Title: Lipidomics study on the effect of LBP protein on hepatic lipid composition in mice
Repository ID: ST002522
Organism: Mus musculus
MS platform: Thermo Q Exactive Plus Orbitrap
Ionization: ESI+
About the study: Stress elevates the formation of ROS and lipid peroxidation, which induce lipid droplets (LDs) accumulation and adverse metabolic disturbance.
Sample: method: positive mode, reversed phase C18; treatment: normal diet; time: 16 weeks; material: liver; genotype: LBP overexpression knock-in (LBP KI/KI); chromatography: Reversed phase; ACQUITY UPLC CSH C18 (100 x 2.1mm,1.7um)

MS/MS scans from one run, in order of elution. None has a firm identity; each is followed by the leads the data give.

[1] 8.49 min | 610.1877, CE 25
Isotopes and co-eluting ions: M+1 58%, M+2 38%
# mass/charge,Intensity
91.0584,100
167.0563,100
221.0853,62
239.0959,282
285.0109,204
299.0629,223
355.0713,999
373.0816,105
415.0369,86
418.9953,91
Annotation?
Likely siloxane background ion.

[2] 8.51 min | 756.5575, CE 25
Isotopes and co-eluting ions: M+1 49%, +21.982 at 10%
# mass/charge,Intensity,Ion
86.0974,41,C5H12N+
125.0006,23,
184.0743,999,C5H15NO4P+
756.5588,71,C42H79NO8P+ (precursor)
Identity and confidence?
Ion C42H79NO8P+, likely [M+H]+ of C42H78NO8P; structure open. Likely class: Glycerophospholipids.

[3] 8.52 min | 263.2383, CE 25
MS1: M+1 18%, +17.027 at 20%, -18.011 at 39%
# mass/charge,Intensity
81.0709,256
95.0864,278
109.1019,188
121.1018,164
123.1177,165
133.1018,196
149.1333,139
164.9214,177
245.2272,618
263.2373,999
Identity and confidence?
By mass alone: 149.1333 C11H17+, 133.1018 C10H13+, 123.1177 C9H15+, 121.1018 C9H13+, 109.1019 C8H13+, 95.0864 C7H11+, 81.0709 C6H9+.

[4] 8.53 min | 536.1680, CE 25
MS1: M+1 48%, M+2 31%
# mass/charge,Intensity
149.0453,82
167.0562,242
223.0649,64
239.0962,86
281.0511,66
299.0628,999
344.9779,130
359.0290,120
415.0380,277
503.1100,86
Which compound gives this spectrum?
Likely siloxane background ion.

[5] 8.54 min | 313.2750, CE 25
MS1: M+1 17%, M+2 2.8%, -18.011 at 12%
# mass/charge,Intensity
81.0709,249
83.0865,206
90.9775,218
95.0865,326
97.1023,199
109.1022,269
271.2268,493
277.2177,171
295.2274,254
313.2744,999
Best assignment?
By mass alone: 109.1022 C8H13+, 97.1023 C7H13+, 95.0865 C7H11+, 83.0865 C6H11+, 81.0709 C6H9+.

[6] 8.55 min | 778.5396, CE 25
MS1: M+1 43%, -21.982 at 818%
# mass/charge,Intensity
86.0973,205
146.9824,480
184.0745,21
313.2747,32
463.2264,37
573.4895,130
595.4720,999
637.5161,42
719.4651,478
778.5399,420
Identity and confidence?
Tentative composition C42H78NNaO8P+.

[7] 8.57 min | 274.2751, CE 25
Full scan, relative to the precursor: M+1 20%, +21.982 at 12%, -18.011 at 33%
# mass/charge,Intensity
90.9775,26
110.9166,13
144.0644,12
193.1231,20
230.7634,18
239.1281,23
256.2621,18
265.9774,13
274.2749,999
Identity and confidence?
The ion is C16H36NO2+. A better scan would help confirm this.

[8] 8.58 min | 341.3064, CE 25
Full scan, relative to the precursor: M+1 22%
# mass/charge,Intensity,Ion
81.0709,300,C6H9+
83.0863,395,C6H11+
95.0863,390,C7H11+
97.1022,352,C7H13+
111.1178,260,C8H15+
123.1174,210,C9H15+
245.2281,334,C18H29+ (C3H12O3 lost)
263.2386,361,C18H31O+ (C3H10O2 lost)
281.2484,246,
299.2587,999,
Identity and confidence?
Ion C21H41O3+, likely [M+H]+ of C21H40O3; structure open.

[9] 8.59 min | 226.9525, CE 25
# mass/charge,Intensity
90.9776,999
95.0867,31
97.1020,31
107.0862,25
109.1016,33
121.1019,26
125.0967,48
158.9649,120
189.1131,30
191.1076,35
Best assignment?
Reads as salt cluster ion (C3HO4F3Na3+). The spectrum may be mixed.

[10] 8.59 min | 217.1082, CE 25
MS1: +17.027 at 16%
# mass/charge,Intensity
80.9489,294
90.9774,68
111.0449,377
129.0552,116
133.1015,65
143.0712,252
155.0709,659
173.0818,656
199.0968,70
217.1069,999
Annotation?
By mass alone: 143.0712 C7H11O3+, 111.0449 C6H7O2+.

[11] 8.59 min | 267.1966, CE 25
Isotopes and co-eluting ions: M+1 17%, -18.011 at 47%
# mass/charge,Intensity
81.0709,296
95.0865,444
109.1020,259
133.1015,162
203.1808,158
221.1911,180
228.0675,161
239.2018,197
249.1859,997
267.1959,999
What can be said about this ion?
Precursor loses H2O to 249.1859, CO to 239.2018, CH2O2 to 221.1911, CH2O2 + H2O to 203.1808. By mass alone: 109.1020 C8H13+, 95.0865 C7H11+, 81.0709 C6H9+.

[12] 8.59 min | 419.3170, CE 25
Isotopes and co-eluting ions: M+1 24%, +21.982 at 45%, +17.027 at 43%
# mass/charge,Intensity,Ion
80.0588,69,
85.1021,484,C6H13+
90.9776,262,
122.0957,71,
149.0239,999,C8H5O3+
220.9360,119,
249.0675,77,
282.9059,162,
300.9188,91,
350.8910,103,
What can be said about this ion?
[M+H]+ of C26H42O4; probably Diisononyl phthalate, CC(C)CCCCCCOC(=O)c1ccccc1C(=O)OCCCCCCC(C)C or a near isomer. Likely class: Benzene and substituted derivatives. A better scan would help confirm this.
Chance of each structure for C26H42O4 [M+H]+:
Diisononyl phthalate, CC(C)CCCCCCOC(=O)c1ccccc1C(=O)OCCCCCCC(C)C, p=0.31
bis(4,5-dimethylheptyl) benzene-1,2-dicarboxylate, CCC(C)C(C)CCCOC(=O)c1ccccc1C(=O)OCCCC(C)C(C)CC, p=0.06
Dinonyl phthalate, CCCCCCCCCOC(=O)c1ccccc1C(=O)OCCCCCCCCC, p=0.05
bis(4,5,5-trimethylhexyl) benzene-1,2-dicarboxylate, CC(CCCOC(=O)c1ccccc1C(=O)OCCCC(C)C(C)(C)C)C(C)(C)C, p=0.04
Octyl decyl phthalate, CCCCCCCCCCOC(=O)c1ccccc1C(=O)OCCCCCCCC, p=0.03
not listed, p=0.51

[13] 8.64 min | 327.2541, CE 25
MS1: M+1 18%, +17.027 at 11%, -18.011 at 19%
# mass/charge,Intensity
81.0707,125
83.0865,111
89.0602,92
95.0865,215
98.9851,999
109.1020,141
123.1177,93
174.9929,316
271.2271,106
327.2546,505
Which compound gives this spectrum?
The ion is C19H35O4+. A better scan would help confirm this.

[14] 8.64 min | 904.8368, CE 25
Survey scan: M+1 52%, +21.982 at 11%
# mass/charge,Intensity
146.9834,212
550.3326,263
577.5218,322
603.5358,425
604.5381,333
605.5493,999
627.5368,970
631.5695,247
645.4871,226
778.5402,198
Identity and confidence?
The ion is C57H110NO6+.

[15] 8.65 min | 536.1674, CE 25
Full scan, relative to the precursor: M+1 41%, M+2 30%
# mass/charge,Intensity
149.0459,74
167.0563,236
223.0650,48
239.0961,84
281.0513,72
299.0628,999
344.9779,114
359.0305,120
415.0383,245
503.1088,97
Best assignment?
Likely siloxane background ion.

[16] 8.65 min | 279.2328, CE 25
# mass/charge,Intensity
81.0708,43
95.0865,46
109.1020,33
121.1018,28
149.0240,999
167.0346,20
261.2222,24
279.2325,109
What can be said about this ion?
The ion is C18H31O2+. Some main peaks are unassigned, so the spectrum may be mixed. The spectrum may be mixed.

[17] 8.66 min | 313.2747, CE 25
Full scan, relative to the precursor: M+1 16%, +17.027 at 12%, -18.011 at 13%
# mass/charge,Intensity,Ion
81.0710,214,C6H9+
83.0864,190,C6H11+
95.0864,298,C7H11+
97.1021,225,C7H13+
109.1023,215,C8H13+
123.1178,145,C9H15+
271.2276,448,
277.2182,239,
295.2273,280,
313.2747,999,C19H37O3+ (precursor)
Annotation?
The ion is C19H37O3+.

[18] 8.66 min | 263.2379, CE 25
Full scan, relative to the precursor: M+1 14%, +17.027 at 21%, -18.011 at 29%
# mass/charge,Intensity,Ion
81.0707,214,C6H9+
95.0863,249,C7H11+
109.1025,193,C8H13+
121.1020,152,C9H13+
147.1176,133,C11H15+
149.1336,120,C11H17+
161.1337,120,C12H17+
175.1492,119,C13H19+ (C5H12O lost)
245.2274,653,
263.2384,999,C18H31O+ (precursor)
What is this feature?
The ion is C18H31O+. Likely class: Fatty Acyls.

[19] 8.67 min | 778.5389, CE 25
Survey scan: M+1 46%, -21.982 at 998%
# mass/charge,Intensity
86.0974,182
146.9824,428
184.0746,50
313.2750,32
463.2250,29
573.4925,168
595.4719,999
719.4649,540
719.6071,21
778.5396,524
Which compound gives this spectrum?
Tentative composition C42H78NNaO8P+.

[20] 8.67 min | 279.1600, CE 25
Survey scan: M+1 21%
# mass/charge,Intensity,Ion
81.0708,45,C6H9+
95.0864,42,C7H11+
109.1020,29,
121.1020,26,
149.0240,999,C8H5O3+
261.2209,27,
What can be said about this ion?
Ion C16H23O4+, likely [M+H]+ of C16H22O4; structure open. Likely class: Benzene and substituted derivatives.
Chance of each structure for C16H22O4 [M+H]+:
Dibutyl phthalate, CCCCOC(=O)c1ccccc1C(=O)OCCCC, p=0.30
Diisobutyl phthalate, CC(C)COC(=O)c1ccccc1C(=O)OCC(C)C, p=0.07
MEHP, CCCCC(CC)COC(=O)c1ccccc1C(=O)O, p=0.05
not listed, p=0.58

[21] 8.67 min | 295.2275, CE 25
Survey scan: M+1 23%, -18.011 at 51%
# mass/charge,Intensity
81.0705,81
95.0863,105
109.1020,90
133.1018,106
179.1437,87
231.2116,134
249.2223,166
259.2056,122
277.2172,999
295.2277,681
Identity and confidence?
Ion C18H31O3+, likely [M+H]+ of C18H30O3; structure open.

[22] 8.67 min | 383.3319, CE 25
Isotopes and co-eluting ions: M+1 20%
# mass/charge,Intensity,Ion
81.0709,27,C6H9+
83.0863,10,C6H11+
88.0038,8,
95.0866,16,C7H11+
157.1017,13,C12H13+
250.9947,9,
295.9906,10,
365.3219,17,
383.3321,999,C27H43O+ (precursor)
Best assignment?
Ion C27H43O+, likely [M+H]+ of C27H42O; structure open. Likely class: Steroids and steroid derivatives.
Chance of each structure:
3,5-cholestadien-7-one, CC(C)CCCC(C)C1CCC2C3C(=O)C=C4C=CCCC4(C)C3CCC12C as [M+H]+, p=0.38
CC(C)CCCC(C)C1CCC2C3C(C=O)=C4C=CCCC4(C)C3CCC12C as [M+H]+, p=0.08
7-Oxocholesterol, CC(C)CCCC(C)C1CCC2C3C(=O)C=C4CC(O)CCC4(C)C3CCC12C as [M+H-H2O]+, p=0.06
not listed, p=0.48

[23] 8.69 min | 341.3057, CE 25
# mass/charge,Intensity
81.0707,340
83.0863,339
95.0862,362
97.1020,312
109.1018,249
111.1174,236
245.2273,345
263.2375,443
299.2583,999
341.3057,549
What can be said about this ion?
By mass alone: 111.1174 C8H15+, 109.1018 C8H13+, 97.1020 C7H13+, 95.0862 C7H11+, 83.0863 C6H11+, 81.0707 C6H9+.

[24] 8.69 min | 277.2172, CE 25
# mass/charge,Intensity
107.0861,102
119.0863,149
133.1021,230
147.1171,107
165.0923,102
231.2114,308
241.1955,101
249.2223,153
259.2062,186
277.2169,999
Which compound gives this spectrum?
Precursor loses CO to 249.2223, CH2O2 to 231.2114. By mass alone: 133.1021 C10H13+, 119.0863 C9H11+, 107.0861 C8H11+.

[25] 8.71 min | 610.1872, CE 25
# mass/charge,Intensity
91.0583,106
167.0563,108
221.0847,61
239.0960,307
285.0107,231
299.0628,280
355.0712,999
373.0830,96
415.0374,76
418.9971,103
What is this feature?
Likely siloxane background ion.

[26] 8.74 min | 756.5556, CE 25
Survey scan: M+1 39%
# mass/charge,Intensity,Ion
86.0974,41,C5H12N+
125.0004,22,
184.0741,999,C5H15NO4P+
756.5568,48,C42H79NO8P+ (precursor)
What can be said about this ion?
Ion C42H79NO8P+, likely [M+H]+ of C42H78NO8P; structure open. Likely class: Glycerophospholipids.

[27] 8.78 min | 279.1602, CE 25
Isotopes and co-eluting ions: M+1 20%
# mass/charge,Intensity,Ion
80.9490,23,
81.0708,46,C6H9+
95.0864,49,C7H11+
109.1019,31,
121.1019,23,
123.1174,21,
149.0240,999,C8H5O3+
261.2211,28,
Annotation?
Ion C16H23O4+, likely [M+H]+ of C16H22O4; structure open. Likely class: Benzene and substituted derivatives.
Chance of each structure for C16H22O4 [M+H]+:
Dibutyl phthalate, CCCCOC(=O)c1ccccc1C(=O)OCCCC, p=0.30
Diisobutyl phthalate, CC(C)COC(=O)c1ccccc1C(=O)OCC(C)C, p=0.07
MEHP, CCCCC(CC)COC(=O)c1ccccc1C(=O)O, p=0.05
not listed, p=0.58

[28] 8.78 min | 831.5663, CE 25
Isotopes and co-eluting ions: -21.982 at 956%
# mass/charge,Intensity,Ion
86.0974,286,C5H12N+
146.9823,448,
184.0740,413,
626.5173,146,
646.4910,269,
647.4955,372,
648.5001,999,
771.4844,152,
772.4896,619,
831.5690,551,C45H81N2NaO8P+ (precursor)
Annotation?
Tentative composition C45H81N2NaO8P+. Another ion of the same compound would help confirm this.

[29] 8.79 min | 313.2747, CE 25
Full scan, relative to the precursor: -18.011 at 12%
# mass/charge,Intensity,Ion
81.0708,292,C6H9+
83.0864,248,C6H11+
95.0864,361,C7H11+
97.1020,253,C7H13+
109.1021,218,C8H13+
123.1175,190,C9H15+
271.2279,604,
277.2172,184,
295.2273,231,
313.2751,999,C19H37O3+ (precursor)
Best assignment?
The ion is C19H37O3+.

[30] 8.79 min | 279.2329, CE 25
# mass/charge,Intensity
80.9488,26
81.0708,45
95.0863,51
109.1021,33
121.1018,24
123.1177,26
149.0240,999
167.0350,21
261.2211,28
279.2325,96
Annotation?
The ion is C18H31O2+. Some main peaks are unassigned, so the spectrum may be mixed. The spectrum may be mixed.
